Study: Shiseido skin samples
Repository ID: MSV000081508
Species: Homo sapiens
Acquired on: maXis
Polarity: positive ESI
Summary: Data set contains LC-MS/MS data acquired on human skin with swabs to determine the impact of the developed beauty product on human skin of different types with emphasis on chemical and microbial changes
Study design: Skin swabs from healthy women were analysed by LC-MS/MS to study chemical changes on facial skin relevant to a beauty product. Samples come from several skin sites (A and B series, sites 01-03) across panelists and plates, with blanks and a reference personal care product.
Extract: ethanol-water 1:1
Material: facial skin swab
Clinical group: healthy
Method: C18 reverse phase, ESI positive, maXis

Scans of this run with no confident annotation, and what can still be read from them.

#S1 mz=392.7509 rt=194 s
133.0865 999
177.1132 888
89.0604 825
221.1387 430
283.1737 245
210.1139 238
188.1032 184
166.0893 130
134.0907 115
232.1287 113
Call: Fragments with one fitting formula: 89.0604 C4H9O2+. Often a marker: 89.0604 (polyethylene glycol unit); isomers are possible.

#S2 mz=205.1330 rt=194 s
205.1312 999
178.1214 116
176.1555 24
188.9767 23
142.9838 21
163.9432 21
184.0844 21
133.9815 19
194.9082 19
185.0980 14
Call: Neutral losses: HCN to 178.1214. Ion formula C10H18N2NaO+; adduct and structure open. A better scan would help confirm this.

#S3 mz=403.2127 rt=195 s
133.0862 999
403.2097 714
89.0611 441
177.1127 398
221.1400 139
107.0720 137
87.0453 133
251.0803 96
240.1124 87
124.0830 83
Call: Fragments with one fitting formula: 89.0611 C4H9O2+, 87.0453 C4H7O2+. Often a marker: 89.0611 (polyethylene glycol unit); isomers are possible.

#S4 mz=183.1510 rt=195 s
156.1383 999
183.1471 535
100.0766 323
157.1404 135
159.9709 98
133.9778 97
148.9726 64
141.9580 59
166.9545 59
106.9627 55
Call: Ion C10H19N2O+, likely [M+H]+ of C10H18N2O; structure open. A better scan would help confirm this. Estimated probability 0.86.

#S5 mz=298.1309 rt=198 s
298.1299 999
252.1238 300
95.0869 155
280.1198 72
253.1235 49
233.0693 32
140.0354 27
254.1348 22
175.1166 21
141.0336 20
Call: Neutral losses: H2O to 280.1198, CH2O2 to 252.1238. Ion formula probably C14H20NO6+. A better scan would help confirm this. Estimated probability 0.75.

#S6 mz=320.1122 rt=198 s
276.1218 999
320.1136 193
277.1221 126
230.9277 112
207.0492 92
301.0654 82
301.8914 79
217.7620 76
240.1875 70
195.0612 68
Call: Neutral losses: CO2 to 276.1218. Ion formula probably C14H19NNaO6+. A better scan would help confirm this. Estimated probability 0.71.

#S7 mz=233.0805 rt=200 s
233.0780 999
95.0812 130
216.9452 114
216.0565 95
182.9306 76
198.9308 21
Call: Ion formula probably C11H14NaO4+. This ion alone may not settle the call.

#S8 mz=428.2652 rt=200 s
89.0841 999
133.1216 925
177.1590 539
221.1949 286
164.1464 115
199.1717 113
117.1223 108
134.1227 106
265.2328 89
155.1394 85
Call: Fragments with one fitting formula: 133.1216 C7H17O2+.

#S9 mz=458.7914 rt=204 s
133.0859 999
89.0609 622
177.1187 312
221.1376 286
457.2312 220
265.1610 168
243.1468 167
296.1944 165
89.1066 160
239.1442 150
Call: Fragments with one fitting formula: 89.1066 C4H13N2+, 89.0609 C4H9O2+. Often a marker: 89.0609 (polyethylene glycol unit); isomers are possible.

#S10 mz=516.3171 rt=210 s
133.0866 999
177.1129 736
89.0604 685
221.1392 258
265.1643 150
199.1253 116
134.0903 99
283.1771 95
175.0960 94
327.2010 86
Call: Fragments with one fitting formula: 89.0604 C4H9O2+. Often a marker: 89.0604 (polyethylene glycol unit); isomers are possible.

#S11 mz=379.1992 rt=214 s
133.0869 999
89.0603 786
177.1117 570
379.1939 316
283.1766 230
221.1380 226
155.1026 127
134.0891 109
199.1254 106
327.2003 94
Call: Ion formula probably C23H27N2O3+. Estimated probability 0.62.

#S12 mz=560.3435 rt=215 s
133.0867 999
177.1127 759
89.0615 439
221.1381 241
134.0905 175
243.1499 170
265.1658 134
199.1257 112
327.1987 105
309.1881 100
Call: Ion formula probably C34H46N3O4+. This ion alone may not settle the call. Estimated probability 0.50.

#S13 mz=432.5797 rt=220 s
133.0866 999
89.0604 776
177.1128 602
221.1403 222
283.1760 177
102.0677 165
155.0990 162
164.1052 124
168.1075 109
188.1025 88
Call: Fragments with one fitting formula: 89.0604 C4H9O2+. Often a marker: 89.0604 (polyethylene glycol unit); isomers are possible.

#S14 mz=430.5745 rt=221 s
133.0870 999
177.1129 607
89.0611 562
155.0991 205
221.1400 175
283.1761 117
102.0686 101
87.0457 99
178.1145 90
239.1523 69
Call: Fragments with one fitting formula: 89.0611 C4H9O2+, 87.0457 C4H7O2+. Often a marker: 89.0611 (polyethylene glycol unit); isomers are possible.

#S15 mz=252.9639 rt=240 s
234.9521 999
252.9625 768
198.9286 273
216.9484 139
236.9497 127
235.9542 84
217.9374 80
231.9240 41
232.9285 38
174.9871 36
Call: Likely inorganic or metal-containing ion. Estimated probability 0.80.

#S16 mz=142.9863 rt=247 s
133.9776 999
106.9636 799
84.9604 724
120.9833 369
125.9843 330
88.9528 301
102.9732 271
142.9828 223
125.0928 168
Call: Likely inorganic or metal-containing ion. Estimated probability 0.80.

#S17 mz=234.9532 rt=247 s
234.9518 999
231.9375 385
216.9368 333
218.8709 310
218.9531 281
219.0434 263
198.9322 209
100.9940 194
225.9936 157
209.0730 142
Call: Likely inorganic or metal-containing ion. A better scan would help confirm this. Estimated probability 0.77.

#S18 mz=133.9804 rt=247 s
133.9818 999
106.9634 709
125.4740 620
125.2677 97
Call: Likely inorganic or metal-containing ion. A better scan would help confirm this. Estimated probability 0.77.

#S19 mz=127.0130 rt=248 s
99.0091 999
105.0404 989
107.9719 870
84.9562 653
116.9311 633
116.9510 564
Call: Likely inorganic or metal-containing ion. A better scan would help confirm this. Estimated probability 0.54.

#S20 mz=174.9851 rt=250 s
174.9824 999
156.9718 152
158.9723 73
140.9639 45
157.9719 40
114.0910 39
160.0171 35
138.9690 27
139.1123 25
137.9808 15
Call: Likely inorganic or metal-containing ion. A better scan would help confirm this. Estimated probability 0.72.

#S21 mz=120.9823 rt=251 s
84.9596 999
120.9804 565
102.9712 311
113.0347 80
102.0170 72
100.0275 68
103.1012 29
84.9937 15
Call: Likely inorganic or metal-containing ion. Estimated probability 0.80.

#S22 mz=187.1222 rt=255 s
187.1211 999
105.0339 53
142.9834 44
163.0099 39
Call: Ion formula probably C10H16N2Na+. This ion alone may not settle the call.

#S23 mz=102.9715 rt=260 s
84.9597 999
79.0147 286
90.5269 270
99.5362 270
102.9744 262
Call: Likely inorganic or metal-containing ion. A better scan would help confirm this. Estimated probability 0.78.

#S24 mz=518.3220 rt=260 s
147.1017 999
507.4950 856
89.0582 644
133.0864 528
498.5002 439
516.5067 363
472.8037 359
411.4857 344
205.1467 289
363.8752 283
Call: Ion formula probably C22H48NO12+. The call may need more than this one scan. Much of the strong signal is not assigned to this ion.

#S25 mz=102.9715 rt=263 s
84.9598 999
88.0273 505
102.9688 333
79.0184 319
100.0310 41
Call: Likely inorganic or metal-containing ion. A better scan would help confirm this. Estimated probability 0.78.

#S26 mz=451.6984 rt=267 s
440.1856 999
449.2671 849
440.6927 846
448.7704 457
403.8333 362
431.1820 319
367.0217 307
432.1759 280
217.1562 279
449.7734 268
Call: No confident match or formula.

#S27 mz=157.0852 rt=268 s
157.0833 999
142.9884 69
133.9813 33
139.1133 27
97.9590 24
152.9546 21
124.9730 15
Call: Likely inorganic or metal-containing ion. Estimated probability 0.80.

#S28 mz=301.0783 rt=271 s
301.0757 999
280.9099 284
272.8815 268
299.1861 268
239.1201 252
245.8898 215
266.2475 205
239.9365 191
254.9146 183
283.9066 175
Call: Ion formula probably C18H15NaOP+. This ion alone may not settle the call. Much of the strong signal is not assigned to this ion.

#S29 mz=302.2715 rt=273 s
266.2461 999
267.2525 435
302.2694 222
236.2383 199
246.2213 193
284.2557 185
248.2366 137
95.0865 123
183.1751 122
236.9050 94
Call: Tentatively the lipid SPB 17:1;O3 (C17H35NO3, [M+H]+). Estimated probability 0.63.

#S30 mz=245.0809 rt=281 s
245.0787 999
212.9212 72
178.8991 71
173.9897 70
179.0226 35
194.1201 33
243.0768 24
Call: Ion formula C12H14NaO4+; adduct and structure open. This ion alone may not settle the call.
